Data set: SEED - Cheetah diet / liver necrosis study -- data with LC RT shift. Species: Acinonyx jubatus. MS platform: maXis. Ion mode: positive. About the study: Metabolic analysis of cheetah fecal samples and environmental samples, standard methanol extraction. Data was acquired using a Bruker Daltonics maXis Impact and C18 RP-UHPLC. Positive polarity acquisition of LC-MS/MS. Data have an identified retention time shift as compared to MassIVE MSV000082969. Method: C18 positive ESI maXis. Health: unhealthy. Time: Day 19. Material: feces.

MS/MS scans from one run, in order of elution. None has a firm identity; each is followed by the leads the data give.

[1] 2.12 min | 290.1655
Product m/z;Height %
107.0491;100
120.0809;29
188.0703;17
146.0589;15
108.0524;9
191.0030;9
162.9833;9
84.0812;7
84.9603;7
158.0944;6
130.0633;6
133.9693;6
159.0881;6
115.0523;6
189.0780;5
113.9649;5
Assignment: Low-mass fragments fit 120.0809 C8H10N+, 84.0812 C5H10N+. No confident formula. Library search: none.

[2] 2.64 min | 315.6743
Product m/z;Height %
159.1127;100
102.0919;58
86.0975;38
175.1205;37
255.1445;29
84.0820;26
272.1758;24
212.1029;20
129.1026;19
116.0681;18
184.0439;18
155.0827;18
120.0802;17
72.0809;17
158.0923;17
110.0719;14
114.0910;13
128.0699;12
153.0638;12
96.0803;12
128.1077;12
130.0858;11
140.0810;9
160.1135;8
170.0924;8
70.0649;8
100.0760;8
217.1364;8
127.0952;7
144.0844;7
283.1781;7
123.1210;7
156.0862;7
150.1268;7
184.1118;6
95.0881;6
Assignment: Low-mass fragments fit 110.0719 C5H8N3+, 102.0919 C5H12NO+, 100.0760 C5H10NO+, 72.0809 C4H10N+, 70.0649 C4H8N+. No confident formula. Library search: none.

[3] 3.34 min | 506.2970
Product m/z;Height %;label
276.1337;100;
166.0870;68;C9H12NO2+
86.0965;60;C5H12N+
277.1211;56;C17H15N3O+•
185.1645;50;C10H21N2O+
231.1133;43;C13H15N2O2+
120.0815;39;C8H10N+
101.0714;29;C4H9N2O+
294.1438;21;
228.1342;18;C10H18N3O3+
72.0816;15;C4H10N+
278.1214;12;
84.0453;12;C4H6NO+
213.1595;11;C11H21N2O2+
232.1126;11;C17H14N+
230.1305;10;
117.1034;9;C5H13N2O+
167.0892;9;
341.2173;8;
83.0609;8;C4H7N2+
186.1685;8;
183.1485;8;
211.1076;7;C10H15N2O3+
136.0753;7;C8H10NO+
172.0702;6;
186.0892;6;
171.1138;5;C8H15N2O2+
143.1160;5;
129.1021;5;C6H13N2O+
200.1437;4;C14H18N+
128.0694;4;
201.1253;4;
259.1057;4;
70.0661;4;C4H8N+
175.1178;4;
116.0699;4;C5H10NO2+
Assignment: C25H40N5O6+; most likely C25H39N5O6 as [M+H]+. No structure assigned. Class: Polypeptides.
Structure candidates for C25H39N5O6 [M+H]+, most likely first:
- CCC(C)C(N)C(=O)NC(C(=O)NC(CCC(N)=O)C(=O)NC(Cc1ccccc1)C(=O)O)C(C)C (in silico) 0.20
- not listed 0.80

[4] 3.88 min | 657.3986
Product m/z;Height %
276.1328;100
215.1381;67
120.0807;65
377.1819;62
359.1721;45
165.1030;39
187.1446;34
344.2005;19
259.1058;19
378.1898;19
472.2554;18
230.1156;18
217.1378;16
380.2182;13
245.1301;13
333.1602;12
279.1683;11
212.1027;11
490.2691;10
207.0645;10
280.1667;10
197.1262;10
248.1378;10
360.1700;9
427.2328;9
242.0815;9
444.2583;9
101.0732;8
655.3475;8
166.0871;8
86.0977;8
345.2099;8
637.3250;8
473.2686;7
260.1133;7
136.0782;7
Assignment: Low-mass fragments fit 166.0871 C9H12NO2+, 165.1030 C9H13N2O+, 120.0807 C8H10N+. No confident formula. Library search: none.
